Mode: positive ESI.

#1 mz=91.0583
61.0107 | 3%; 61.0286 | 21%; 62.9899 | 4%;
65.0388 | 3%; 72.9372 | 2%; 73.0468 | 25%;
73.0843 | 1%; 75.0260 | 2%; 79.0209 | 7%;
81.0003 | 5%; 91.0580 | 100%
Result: Precursor loses H2O to 73.0468. No confident formula. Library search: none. Eluted at 1.6 min.

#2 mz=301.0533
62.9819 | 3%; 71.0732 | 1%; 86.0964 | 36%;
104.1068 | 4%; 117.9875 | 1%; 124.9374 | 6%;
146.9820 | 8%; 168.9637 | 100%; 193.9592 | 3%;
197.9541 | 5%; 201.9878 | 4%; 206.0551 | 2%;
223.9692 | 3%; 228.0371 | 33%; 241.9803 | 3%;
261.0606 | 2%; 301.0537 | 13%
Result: Likely inorganic or metal-containing ion. Eluted at 1.5 min.

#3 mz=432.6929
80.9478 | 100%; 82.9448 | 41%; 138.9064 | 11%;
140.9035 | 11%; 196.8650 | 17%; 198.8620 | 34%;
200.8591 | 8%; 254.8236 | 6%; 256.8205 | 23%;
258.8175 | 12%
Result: Likely inorganic or metal-containing ion. Eluted at 1.5 min.

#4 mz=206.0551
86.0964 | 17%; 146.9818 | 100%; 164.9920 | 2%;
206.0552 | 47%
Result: [M+Na]+ of C5H14NO4P, probably Phosphocholine, C[N+](C)(C)CCOP(=O)([O-])O. Likely class: Organic phosphoric acids and derivatives. Eluted at 1.5 min.
Peak assignments: 206.0552 = C5H14NNaO4P+ precursor | 146.9818 = C2H5NaO4P+ (C3H9N lost) | 86.0964 = C5H12N+
Structure candidates for C5H14NO4P [M+Na]+, most likely first: 0.89 Phosphocholine, C[N+](C)(C)CCOP(=O)([O-])O | 0.11 other

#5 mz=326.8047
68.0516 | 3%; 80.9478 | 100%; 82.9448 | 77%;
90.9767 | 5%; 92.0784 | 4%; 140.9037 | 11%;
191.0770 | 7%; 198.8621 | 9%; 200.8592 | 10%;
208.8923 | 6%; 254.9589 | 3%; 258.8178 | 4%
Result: Likely inorganic or metal-containing ion. Eluted at 1.5 min.

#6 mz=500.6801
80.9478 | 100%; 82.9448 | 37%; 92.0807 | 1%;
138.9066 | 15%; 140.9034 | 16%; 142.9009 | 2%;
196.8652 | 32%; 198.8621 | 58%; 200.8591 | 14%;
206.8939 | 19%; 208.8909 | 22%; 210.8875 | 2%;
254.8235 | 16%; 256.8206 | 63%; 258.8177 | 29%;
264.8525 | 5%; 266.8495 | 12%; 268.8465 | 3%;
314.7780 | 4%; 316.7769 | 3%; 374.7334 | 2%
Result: Likely inorganic or metal-containing ion. Eluted at 1.5 min.

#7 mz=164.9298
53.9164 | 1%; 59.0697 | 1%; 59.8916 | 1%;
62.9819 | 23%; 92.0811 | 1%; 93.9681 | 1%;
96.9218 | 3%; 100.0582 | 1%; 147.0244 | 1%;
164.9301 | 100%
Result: Likely inorganic or metal-containing ion. Eluted at 1.4 min.

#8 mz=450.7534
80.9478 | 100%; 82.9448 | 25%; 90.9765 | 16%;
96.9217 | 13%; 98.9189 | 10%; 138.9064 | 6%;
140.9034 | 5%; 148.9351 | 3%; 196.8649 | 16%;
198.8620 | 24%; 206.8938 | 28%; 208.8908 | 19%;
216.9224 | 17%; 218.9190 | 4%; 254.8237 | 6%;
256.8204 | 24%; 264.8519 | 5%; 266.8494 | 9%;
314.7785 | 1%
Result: Likely inorganic or metal-containing ion. Eluted at 1.5 min.

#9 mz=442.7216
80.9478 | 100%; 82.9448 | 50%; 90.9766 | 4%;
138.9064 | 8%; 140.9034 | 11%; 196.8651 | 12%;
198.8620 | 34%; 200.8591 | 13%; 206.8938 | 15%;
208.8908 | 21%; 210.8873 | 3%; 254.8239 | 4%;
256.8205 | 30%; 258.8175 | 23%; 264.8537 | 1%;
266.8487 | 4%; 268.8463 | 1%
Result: Likely inorganic or metal-containing ion. Eluted at 1.5 min.

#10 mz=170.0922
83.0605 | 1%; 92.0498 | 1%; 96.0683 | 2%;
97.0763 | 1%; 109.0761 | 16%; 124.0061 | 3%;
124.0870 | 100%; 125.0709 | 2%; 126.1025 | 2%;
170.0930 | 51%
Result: [M+H]+ of C7H11N3O2, probably 1-Methyl-L-histidine, Cn1cnc(CC(N)C(=O)O)c1. Eluted at 1.6 min.
Peak assignments: 170.0930 = C7H12N3O2+ precursor | 124.0870 = C6H10N3+ (CH2O2 lost) | 109.0761 = C6H9N2+ (CH3NO2 lost)
Structure candidates for C7H11N3O2 [M+H]+, most likely first: 0.79 1-Methyl-L-histidine, Cn1cnc(CC(N)C(=O)O)c1 | 0.04 3-methylhistidine, Cn1cncc1CC(N)C(=O)O | 0.17 other

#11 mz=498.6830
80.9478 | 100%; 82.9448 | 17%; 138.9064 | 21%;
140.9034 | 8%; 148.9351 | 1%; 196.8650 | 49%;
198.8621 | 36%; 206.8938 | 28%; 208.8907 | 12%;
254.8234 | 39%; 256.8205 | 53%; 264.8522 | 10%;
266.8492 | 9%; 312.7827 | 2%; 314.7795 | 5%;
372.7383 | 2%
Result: Likely inorganic or metal-containing ion. Eluted at 1.5 min.

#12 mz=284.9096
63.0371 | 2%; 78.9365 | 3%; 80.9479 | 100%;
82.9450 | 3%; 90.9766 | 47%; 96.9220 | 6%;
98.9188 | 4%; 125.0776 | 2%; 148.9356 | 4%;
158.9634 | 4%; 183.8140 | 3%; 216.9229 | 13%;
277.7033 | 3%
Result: Likely inorganic or metal-containing ion. Eluted at 1.4 min.

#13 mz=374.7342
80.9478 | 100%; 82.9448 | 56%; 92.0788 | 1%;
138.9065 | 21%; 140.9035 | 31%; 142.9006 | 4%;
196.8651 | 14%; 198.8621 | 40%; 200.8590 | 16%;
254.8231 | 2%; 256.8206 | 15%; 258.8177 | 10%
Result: Likely inorganic or metal-containing ion. Eluted at 1.5 min.

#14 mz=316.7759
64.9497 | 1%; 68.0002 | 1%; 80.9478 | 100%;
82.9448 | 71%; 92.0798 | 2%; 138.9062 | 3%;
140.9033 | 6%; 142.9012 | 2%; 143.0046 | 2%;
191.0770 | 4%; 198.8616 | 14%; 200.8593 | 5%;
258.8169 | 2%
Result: Likely inorganic or metal-containing ion. Eluted at 1.5 min.

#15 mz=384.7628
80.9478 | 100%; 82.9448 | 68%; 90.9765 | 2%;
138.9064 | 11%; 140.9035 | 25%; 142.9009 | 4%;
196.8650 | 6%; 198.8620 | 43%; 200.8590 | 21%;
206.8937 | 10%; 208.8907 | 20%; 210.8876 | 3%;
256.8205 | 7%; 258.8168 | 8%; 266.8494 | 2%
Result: Likely inorganic or metal-containing ion. Eluted at 1.5 min.

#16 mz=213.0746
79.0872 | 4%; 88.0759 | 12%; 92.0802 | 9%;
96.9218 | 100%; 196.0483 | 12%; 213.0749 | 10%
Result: The ion is C6H14KN4O2+. This ion alone may not settle the call. Some main peaks are unassigned, so the spectrum may be mixed. Eluted at 1.5 min.

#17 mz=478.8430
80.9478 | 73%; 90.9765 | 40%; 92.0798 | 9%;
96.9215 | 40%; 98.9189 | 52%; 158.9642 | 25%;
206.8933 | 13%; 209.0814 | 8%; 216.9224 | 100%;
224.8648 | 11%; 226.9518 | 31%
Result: Likely inorganic or metal-containing ion. Eluted at 1.5 min.

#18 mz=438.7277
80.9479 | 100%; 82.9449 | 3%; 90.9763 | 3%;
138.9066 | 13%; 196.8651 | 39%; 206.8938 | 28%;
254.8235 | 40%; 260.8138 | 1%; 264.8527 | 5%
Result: Likely inorganic or metal-containing ion. Eluted at 1.5 min.

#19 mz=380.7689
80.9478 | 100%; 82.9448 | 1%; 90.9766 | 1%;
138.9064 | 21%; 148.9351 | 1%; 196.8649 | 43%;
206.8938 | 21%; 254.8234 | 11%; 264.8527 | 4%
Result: Likely inorganic or metal-containing ion. Eluted at 1.5 min.

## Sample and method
Sample origin: Homo sapiens
Material: serum (reference material SRM 909c)
Method: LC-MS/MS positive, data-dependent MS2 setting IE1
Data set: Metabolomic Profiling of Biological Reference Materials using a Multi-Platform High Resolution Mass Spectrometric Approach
